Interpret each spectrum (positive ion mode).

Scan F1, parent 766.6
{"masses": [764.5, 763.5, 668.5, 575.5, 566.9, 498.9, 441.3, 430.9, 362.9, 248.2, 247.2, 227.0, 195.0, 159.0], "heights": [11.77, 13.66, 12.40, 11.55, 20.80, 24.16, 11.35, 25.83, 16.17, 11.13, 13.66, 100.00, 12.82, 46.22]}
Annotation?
Ion formula probably C40H81NO10P+. RT 669 s.

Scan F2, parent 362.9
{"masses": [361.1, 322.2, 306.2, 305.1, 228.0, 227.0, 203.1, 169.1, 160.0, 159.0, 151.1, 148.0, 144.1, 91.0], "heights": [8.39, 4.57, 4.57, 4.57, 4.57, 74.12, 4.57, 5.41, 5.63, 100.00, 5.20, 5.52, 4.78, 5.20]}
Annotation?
Reads as inorganic or metal-containing ion. (p = 0.80). RT 647 s.

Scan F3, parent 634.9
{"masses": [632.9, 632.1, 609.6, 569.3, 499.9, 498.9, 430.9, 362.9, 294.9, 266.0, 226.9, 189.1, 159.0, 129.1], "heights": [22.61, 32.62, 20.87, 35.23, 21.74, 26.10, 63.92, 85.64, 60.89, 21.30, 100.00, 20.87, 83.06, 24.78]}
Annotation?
Reads as inorganic or metal-containing ion. (p = 0.65). RT 710 s.

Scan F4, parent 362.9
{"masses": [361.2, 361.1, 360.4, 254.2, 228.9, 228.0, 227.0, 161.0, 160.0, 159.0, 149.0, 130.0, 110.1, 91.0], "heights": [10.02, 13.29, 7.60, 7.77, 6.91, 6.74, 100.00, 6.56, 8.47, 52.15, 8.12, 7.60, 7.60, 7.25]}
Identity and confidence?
Reads as inorganic or metal-containing ion. (p = 0.80). RT 741 s.

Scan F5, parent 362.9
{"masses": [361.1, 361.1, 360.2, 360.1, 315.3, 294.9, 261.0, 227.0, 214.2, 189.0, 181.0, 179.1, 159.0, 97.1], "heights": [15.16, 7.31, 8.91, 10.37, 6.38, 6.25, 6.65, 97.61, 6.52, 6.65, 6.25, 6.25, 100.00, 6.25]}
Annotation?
Reads as inorganic or metal-containing ion. (p = 0.80). RT 677 s.

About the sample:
Organism or sample type: Pseudomonas
Instrument: maXis
Preparation in this study: Bacterial cultures extracted with ethyl acetate or methanol; LC-MS on a maXis qTOF.
Study design: Pseudomonas isolates from human cystic fibrosis lungs were cultured and extracted with ethyl acetate or methanol for metabolomics. Controls are solvent or medium blanks. The design compares extraction solvents across isolates.
Extract: ethyl acetate
Title: Pseudomonas Isolates HumanLung CF
MassIVE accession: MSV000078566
